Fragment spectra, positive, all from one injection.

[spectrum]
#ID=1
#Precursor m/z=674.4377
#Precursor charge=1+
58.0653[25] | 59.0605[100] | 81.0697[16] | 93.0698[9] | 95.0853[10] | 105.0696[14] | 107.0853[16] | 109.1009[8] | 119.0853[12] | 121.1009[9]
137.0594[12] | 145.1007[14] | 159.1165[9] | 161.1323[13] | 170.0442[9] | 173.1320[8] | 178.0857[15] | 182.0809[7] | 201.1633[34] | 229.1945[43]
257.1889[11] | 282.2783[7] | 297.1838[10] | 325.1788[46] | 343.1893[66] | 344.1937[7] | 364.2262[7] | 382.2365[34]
Low-mass fragments fit 173.1320 C13H17+, 170.0442 C7H8NO4+, 161.1323 C12H17+, 159.1165 C12H15+, 145.1007 C11H13+, 137.0594 C8H9O2+, 119.0853 C9H11+, 109.1009 C8H13+, 107.0853 C8H11+, 105.0696 C8H9+, 95.0853 C7H11+, 93.0698 C7H9+, 81.0697 C6H9+, 59.0605 C2H7N2+, 58.0653 C3H8N+. Retention 9.3 min.

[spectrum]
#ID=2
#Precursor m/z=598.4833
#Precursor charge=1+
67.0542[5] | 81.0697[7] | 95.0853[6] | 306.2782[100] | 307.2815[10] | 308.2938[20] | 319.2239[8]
Low-mass fragments fit 95.0853 C7H11+, 81.0697 C6H9+, 67.0542 C5H7+. Ranked ion formulas (unconfirmed): C38H64NO4+, score 0.09. Retention 9.4 min.

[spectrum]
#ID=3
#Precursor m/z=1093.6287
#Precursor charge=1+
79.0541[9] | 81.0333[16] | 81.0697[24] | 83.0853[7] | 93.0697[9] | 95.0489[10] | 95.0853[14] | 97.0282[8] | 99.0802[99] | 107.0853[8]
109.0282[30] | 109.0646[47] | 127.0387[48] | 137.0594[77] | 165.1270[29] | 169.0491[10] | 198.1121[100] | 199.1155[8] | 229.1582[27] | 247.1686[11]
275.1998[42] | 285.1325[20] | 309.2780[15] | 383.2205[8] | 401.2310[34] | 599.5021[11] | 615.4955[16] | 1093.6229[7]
Low-mass fragments fit 169.0491 C8H9O4+, 165.1270 C11H17O+, 137.0594 C8H9O2+, 127.0387 C6H7O3+, 109.0646 C7H9O+, 109.0282 C6H5O2+, 107.0853 C8H11+, 99.0802 C6H11O+, 97.0282 C5H5O2+, 95.0853 C7H11+, 95.0489 C6H7O+, 93.0697 C7H9+, 83.0853 C6H11+, 81.0697 C6H9+, 81.0333 C5H5O+, 79.0541 C6H7+. Retention 9.6 min.

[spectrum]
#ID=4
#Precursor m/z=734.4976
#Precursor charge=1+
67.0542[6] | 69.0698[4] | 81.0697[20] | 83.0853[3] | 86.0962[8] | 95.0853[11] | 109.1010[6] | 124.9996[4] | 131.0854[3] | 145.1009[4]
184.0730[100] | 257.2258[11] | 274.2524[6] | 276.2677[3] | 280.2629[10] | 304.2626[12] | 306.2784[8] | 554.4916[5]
Ranked ion formulas (unconfirmed): C45H68NO7+, score 0.62. If right, neutral C45H67NO7, [M+H]+. Assuming C45H68NO7+: main product ions: 554.4916 C37H64NO2+, 306.2784 C20H36NO+, 304.2626 C20H34NO+, 280.2629 C18H34NO+, 274.2524 C19H32N+, 257.2258 C19H29+, 109.1010 C8H13+, 95.0853 C7H11+, 86.0962 C5H12N+, 81.0697 C6H9+, 67.0542 C5H7+. Retention 9.7 min.

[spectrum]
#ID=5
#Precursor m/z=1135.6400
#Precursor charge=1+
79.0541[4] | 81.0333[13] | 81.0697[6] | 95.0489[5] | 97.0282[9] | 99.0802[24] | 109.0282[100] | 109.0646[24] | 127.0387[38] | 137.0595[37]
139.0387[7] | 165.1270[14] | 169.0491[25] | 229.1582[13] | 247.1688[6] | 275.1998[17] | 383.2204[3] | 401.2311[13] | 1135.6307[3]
Low-mass fragments fit 169.0491 C8H9O4+, 165.1270 C11H17O+, 139.0387 C7H7O3+, 137.0595 C8H9O2+, 127.0387 C6H7O3+, 109.0646 C7H9O+, 109.0282 C6H5O2+, 99.0802 C6H11O+, 97.0282 C5H5O2+, 95.0489 C6H7O+, 81.0697 C6H9+, 81.0333 C5H5O+. Retention 9.8 min.

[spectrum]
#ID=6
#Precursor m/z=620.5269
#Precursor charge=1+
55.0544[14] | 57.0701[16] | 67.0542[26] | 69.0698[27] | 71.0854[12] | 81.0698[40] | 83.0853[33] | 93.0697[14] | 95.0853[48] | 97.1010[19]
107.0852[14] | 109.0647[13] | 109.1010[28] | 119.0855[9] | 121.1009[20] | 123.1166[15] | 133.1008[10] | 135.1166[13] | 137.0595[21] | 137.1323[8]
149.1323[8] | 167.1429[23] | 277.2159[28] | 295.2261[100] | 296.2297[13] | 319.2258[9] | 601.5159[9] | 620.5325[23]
Low-mass fragments fit 167.1429 C11H19O+, 149.1323 C11H17+, 137.1323 C10H17+, 137.0595 C8H9O2+, 135.1166 C10H15+, 123.1166 C9H15+, 119.0855 C9H11+, 109.1010 C8H13+, 109.0647 C7H9O+, 107.0852 C8H11+, 97.1010 C7H13+, 95.0853 C7H11+, 93.0697 C7H9+, 83.0853 C6H11+, 81.0698 C6H9+, 71.0854 C5H11+, 69.0698 C5H9+, 67.0542 C5H7+, 57.0701 C4H9+, 55.0544 C4H7+. Retention 10.1 min.

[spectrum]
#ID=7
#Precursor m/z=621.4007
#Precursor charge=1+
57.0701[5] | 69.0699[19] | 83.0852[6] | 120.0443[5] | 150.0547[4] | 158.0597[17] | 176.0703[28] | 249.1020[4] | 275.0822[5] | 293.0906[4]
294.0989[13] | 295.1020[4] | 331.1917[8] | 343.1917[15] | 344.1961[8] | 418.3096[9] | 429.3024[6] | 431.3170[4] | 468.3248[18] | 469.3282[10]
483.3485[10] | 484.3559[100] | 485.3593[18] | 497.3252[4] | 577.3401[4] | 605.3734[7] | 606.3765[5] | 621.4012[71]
Low-mass fragments fit 83.0852 C6H11+, 69.0699 C5H9+. Retention 10.9 min.

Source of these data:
Source: Alternaria
Instrument: Q Exactive
This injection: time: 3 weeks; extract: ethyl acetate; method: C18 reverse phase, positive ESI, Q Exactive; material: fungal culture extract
Data set: Chemical and Genetic Fungal Diversity
Tags: LCMS, ALTERNARIA
